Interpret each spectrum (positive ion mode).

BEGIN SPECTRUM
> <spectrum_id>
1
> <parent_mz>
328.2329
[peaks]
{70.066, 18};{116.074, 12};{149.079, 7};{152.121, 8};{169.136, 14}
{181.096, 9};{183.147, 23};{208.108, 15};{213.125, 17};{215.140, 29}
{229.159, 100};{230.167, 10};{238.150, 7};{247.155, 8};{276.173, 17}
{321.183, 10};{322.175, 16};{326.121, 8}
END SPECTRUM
Best ion formula, uncertain: C14H34NO7+. The call may need more than this one scan. Some main peaks are unassigned, so the spectrum may be mixed. tR 128 s.

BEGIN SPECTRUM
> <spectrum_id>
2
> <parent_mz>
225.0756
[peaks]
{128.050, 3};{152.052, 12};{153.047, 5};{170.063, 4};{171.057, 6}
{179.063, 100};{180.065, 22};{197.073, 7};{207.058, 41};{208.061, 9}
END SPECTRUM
Best ion formula, uncertain: C12H9N4O+. Some main peaks are unassigned, so the spectrum may be mixed. tR 202 s.

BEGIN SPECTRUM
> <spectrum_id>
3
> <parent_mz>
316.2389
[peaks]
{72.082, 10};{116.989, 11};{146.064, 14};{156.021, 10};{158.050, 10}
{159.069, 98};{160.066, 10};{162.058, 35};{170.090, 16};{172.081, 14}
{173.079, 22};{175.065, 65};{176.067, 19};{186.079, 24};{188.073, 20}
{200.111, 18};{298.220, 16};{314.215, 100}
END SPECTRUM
Reads as magnesium adduct ion (MgC16H33N2ONa+). Confidence 0.55. tR 310 s.

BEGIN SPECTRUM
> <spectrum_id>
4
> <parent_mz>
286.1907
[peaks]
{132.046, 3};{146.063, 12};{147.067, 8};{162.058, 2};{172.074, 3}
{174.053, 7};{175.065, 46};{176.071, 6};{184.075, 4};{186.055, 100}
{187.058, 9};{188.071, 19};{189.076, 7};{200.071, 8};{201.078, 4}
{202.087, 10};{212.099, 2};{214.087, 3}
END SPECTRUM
Reads as calcium adduct ion (CaC17H28N+). Confidence 0.81. tR 296 s.

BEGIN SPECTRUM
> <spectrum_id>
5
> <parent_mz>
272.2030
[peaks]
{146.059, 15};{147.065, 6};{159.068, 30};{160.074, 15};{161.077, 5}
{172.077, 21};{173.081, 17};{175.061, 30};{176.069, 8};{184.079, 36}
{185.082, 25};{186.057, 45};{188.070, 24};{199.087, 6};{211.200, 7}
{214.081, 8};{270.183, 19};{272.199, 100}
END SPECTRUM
Likely formula C18H25NO ([M+H]+, ion C18H26NO+). tR 275 s.

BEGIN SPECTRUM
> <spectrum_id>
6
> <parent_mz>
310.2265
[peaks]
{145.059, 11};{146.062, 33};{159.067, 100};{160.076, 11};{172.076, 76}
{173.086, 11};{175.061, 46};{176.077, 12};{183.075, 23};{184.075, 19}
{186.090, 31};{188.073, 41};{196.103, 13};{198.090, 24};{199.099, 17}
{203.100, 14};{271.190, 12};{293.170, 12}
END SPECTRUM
Reads as calcium adduct ion (CaC16H34N2O+). Confidence 0.59. tR 300 s.

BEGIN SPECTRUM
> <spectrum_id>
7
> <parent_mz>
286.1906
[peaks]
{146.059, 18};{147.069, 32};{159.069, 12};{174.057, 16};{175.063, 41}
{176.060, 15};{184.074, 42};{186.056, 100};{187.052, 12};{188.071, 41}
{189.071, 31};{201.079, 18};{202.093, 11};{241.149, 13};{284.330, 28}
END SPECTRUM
Reads as calcium adduct ion (CaC15H29NNa+). Confidence 0.79. tR 507 s.

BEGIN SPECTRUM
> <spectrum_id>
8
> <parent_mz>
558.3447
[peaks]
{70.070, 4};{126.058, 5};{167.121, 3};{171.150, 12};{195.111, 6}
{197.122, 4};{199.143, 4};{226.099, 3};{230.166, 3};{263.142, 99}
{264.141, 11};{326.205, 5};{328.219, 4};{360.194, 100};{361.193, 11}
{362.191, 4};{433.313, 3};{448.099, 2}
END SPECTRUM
Best ion formula, uncertain: C28H44N7O5+. This ion alone may not settle the call. Confidence 0.55. tR 159 s.
Peak assignments: 171.150 = C9H19N2O+; 360.194 = C19H26N3O4+

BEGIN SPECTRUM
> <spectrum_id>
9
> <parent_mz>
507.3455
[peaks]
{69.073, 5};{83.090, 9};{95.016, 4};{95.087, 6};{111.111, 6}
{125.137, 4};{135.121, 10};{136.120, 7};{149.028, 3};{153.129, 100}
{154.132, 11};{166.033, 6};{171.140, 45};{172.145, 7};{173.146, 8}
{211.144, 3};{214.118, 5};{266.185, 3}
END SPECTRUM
Best ion formula, uncertain: C26H49O9+. The selected precursor is its M+2 isotope peak. Confidence 0.60. tR 319 s.

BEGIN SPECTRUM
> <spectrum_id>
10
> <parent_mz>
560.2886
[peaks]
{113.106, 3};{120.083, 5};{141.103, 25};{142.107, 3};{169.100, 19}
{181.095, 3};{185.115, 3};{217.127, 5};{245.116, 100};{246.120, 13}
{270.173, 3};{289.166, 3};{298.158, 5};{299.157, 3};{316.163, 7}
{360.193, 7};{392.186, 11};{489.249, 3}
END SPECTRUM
Likely formula C24H41N5O10 ([M+H]+, ion C24H42N5O10+). A better scan would help confirm this. Confidence 0.77. tR 136 s.
Ranked candidates for C24H41N5O10 [M+H]+: CCC(C)C(NC(=O)C(CCC(=O)O)NC(=O)C(N)C(C)O)C(=O)N1CCCC1C(=O)NC(C(=O)O)C(C)O (in silico), p=9%; CC(C)CC(NC(=O)C(CCC(=O)O)NC(=O)C(N)C(C)O)C(=O)N1CCCC1C(=O)NC(C(=O)O)C(C)O (in silico), p=5%; something else, p=86%
Peak assignments: 141.103 = C7H13N2O+; 169.100 = C13H13+; 245.116 = C15H17O3+

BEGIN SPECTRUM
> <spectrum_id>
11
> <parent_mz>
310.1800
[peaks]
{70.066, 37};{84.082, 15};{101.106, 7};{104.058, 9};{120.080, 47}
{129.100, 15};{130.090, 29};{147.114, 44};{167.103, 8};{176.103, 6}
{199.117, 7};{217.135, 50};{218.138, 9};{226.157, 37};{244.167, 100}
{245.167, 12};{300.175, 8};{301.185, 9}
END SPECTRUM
Best ion formula, uncertain: C15H24N3O4+. The call may need more than this one scan. Confidence 0.61. tR 140 s.
Ranked candidates for C15H23N3O4 [M+H]+: Pro-Pro-Pro, O=C(O)C1CCCN1C(=O)C1CCCN1C(=O)C1CCCN1, p=35%; something else, p=65%
Peak assignments: 70.066 = C4H8N+; 84.082 = C5H10N+; 101.106 = C5H13N2+; 120.080 = C8H10N+; 147.114 = C6H15N2O2+; 167.103 = C5H15N2O4+; 176.103 = C6H14N3O3+; 217.135 = C13H17N2O+ (loss of C2H7NO3); 226.157 = C11H20N3O2+ (loss of C4H4O2); 244.167 = C11H22N3O3+ (loss of C4H2O)

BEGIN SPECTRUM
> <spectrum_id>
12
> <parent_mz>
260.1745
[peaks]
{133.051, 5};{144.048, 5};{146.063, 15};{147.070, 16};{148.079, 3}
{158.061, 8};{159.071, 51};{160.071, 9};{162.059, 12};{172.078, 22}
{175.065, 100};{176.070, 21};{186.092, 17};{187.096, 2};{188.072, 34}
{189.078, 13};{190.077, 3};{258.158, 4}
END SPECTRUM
Reads as calcium adduct ion (CaC15H26N+). Confidence 0.82. tR 233 s.

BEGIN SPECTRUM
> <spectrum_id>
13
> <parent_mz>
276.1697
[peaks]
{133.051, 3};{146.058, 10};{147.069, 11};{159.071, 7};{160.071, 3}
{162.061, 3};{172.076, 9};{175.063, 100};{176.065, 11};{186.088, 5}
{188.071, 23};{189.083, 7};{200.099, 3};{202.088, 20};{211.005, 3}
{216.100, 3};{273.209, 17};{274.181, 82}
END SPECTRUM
Best ion formula, uncertain: C15H22N3O2+. The call may need more than this one scan. Confidence 0.56. tR 254 s.
Ranked candidates for C15H21N3O2 [M+H]+: 3-(4-aminobutyl)-6-benzylpiperazine-2,5-dione, NCCCCC1NC(=O)C(Cc2ccccc2)NC1=O, p=14%; something else, p=86%
Peak assignments: 146.058 = C9H8NO+; 172.076 = C11H10NO+; 188.071 = C11H10NO2+ (loss of C4H12N2); 202.088 = C12H12NO2+ (loss of C3H10N2)

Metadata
Species: Pseudomonas aeruginosa
MS platform: microTOF LC
Extract: ethyl acetate/methanol
Strain: PA14
Genotype: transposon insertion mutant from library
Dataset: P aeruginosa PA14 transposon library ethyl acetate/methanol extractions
